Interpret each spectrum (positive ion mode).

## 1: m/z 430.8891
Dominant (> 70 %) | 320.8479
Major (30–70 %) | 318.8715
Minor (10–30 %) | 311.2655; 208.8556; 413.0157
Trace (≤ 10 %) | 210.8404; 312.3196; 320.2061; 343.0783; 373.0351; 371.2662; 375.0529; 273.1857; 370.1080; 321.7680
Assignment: Reads as inorganic or metal-containing ion. This scan alone may not settle the call. RT 18.4 min.

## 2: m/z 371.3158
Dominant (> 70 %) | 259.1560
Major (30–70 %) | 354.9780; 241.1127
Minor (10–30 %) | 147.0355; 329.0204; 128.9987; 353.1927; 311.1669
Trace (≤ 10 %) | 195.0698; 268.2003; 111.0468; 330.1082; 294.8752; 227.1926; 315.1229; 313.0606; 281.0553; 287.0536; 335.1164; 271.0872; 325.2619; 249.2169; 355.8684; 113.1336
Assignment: Composition C22H43O4+; not identified further. This scan alone may not settle the call. Much of the strong signal is not assigned to this ion. RT 17.8 min.

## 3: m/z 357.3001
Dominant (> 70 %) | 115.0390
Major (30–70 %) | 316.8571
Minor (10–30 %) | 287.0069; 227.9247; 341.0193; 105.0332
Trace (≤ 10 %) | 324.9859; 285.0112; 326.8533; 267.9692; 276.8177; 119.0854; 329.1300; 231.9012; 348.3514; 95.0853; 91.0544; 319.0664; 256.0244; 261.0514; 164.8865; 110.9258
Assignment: Main product ions: 119.0854 C9H11+, 115.0390 C5H7O3+, 105.0332 C7H5O+, 95.0853 C7H11+, 91.0544 C7H7+. Best ion formula, uncertain: C21H41O4+. RT 17.6 min.

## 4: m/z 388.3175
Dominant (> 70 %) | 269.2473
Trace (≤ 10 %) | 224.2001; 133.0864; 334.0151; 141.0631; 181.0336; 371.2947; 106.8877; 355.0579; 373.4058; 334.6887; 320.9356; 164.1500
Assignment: Fragments with one fitting formula: 133.0864 C6H13O3+. Ranked ion formulas (unconfirmed): C20H42N3O4+ 0.40. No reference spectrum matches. RT 17.6 min.

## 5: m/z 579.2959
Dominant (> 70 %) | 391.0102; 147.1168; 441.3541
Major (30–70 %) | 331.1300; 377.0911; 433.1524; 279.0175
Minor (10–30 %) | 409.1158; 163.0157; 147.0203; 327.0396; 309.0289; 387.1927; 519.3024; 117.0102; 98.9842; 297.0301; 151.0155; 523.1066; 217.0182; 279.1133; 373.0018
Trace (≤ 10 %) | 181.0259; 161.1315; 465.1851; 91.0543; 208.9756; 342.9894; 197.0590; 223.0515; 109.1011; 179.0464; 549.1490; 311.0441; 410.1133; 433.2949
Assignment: Fragments with one fitting formula: 147.1168 C11H15+, 109.1011 C8H13+, 91.0543 C7H7+. No confident formula. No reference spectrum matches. RT 18.3 min.

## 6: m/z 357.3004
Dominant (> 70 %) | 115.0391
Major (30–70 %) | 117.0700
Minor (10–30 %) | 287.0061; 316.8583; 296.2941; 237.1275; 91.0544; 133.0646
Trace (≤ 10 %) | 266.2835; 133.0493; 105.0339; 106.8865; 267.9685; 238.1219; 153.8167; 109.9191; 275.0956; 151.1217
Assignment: Fragment formulas: 117.0700 C9H9+, 115.0391 C5H7O3+, 91.0544 C7H7+. C21H41O4+; most likely C21H40O4 as [M+H]+. No structure assigned. Class: Fatty Acyls. RT 18.6 min.
Structure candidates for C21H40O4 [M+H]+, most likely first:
- 5-hexadecoxy-5-oxopentanoic acid, CCCCCCCCCCCCCCCCOC(=O)CCCC(=O)O, p=0.06
- bis(2-ethylhexyl) pentanedioate, CCCCC(CC)COC(=O)CCCC(=O)OCC(CC)CCCC, p=0.04
- none of these, p=0.90

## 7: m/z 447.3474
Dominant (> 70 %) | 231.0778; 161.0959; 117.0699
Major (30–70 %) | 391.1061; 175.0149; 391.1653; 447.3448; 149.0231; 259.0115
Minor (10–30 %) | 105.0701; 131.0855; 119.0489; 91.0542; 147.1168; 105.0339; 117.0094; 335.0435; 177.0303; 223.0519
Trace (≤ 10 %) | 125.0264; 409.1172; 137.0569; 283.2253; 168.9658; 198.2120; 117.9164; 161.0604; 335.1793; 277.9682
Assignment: Fragments with one fitting formula: 147.1168 C11H15+, 131.0855 C10H11+, 117.0699 C9H9+, 105.0701 C8H9+, 91.0542 C7H7+. Commonly read as 91.0542 (benzyl or tropylium), though other structures fit. No confident formula. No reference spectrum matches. RT 18.4 min.

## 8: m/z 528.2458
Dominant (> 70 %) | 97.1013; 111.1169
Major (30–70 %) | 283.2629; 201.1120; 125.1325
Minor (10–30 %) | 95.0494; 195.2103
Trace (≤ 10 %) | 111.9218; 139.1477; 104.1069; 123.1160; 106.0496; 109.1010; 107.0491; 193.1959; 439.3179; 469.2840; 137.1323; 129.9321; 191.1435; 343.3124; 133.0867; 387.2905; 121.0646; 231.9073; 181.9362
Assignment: Fragments with one fitting formula: 139.1477 C10H19+, 125.1325 C9H17+, 123.1160 C9H15+, 111.1169 C8H15+, 106.0496 C3H8NO3+, 104.1069 C5H14NO+, 97.1013 C7H13+, 95.0494 C6H7O+. Ranked ion formulas (unconfirmed): C25H38NO11+ 0.31. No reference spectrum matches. RT 18.4 min.

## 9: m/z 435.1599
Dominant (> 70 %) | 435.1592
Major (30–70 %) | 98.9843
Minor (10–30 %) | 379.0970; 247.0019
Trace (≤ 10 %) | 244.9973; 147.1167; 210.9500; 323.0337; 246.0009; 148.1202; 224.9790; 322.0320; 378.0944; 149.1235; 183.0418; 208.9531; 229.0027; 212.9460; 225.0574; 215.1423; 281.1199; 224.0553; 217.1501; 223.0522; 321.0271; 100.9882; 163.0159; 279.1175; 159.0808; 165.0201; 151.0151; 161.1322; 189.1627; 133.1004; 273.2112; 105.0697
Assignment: Mass differences fit C4H8 to 379.0970. Fragments with one fitting formula: 147.1167 C11H15+. No confident formula. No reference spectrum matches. RT 19.4 min.

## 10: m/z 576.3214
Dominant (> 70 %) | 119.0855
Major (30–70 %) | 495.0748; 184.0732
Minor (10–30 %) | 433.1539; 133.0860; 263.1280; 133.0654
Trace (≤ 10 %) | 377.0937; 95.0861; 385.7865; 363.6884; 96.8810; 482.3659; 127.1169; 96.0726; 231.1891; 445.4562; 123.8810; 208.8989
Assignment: Fragments with one fitting formula: 119.0855 C9H11+, 95.0861 C7H11+. No confident formula. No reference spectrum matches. RT 19.3 min.

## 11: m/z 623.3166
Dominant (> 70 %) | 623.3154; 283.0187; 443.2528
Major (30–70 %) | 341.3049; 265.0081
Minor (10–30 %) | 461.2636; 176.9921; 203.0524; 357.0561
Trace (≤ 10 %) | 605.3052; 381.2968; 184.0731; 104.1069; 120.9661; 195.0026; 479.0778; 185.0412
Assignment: Mass differences fit H2O to 605.3052, C6H10O5 to 461.2636, C6H12O6 to 443.2528. Main product ions: 443.2528 C21H41NaO6P+, 341.3049 C21H41O3+, 283.0187 C6H13NaO9P+, 265.0081 C6H11NaO8P+, 203.0524 C6H12NaO6+, 176.9921 C3H7NaO5P+. Tentatively the lipid LPI 18:0 (C27H53O12P, [M+Na]+). RT 17.6 min.

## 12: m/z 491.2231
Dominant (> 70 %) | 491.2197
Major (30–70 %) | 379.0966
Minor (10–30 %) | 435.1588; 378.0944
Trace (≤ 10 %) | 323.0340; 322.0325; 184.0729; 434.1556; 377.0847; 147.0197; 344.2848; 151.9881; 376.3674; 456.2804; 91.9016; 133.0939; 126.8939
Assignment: Mass differences fit C4H8 to 435.1588. Ranked ion formulas (unconfirmed): C21H35N2O11+ 0.12. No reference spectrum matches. RT 19.2 min.

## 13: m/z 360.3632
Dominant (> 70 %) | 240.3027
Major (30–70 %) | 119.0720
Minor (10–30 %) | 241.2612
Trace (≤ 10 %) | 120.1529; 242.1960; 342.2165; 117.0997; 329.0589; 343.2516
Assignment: Composition C25H46N+; not identified further. This scan alone may not settle the call. RT 19.1 min.

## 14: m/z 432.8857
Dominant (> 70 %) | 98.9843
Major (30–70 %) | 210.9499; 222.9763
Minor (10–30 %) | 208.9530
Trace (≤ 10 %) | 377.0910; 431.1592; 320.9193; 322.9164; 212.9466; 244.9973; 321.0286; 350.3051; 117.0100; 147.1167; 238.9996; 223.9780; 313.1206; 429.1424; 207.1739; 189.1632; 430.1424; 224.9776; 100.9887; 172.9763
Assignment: Reads as inorganic or metal-containing ion. RT 18.7 min.

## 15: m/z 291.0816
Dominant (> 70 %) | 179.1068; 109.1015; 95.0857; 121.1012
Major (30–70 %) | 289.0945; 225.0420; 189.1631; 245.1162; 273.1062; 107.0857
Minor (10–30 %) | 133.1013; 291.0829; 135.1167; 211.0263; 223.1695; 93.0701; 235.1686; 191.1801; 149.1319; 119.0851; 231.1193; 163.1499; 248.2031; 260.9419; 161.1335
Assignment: Fragments with one fitting formula: 133.1013 C10H13+, 121.1012 C9H13+, 119.0851 C9H11+, 109.1015 C8H13+, 107.0857 C8H11+, 95.0857 C7H11+, 93.0701 C7H9+. No confident formula. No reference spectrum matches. RT 18.2 min.

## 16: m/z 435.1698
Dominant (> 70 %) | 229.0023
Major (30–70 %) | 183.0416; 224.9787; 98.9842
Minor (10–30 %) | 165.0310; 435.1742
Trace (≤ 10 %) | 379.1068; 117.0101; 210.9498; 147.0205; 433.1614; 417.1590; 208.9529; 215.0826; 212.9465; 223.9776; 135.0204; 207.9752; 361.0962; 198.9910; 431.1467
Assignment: C19H33O7P2+; most likely C19H32O7P2 as [M+H]+. No structure assigned. This scan alone may not settle the call. RT 18.2 min.
Structure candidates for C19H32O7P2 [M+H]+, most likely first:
- CC(C)(C)c1ccc(OP2OCC(CO)(COP(O)O)CO2)c(C(C)(C)C)c1 (in silico), p=0.13
- none of these, p=0.87

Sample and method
Organism or sample type: Homo sapiens
Acquired on: LTQ Orbitrap Velos
Sample metadata: material: cultured lung cells, lipid extract; extract: MPLEx chloroform/methanol, organic phase (lipids); strain: Calu-3; method: lipidomics LC-MS/MS, positive mode, C18 column, LTQ Orbitrap Velos; treatment: pandemic H1N1 influenza virus (Cal04); time: 12 h
Project: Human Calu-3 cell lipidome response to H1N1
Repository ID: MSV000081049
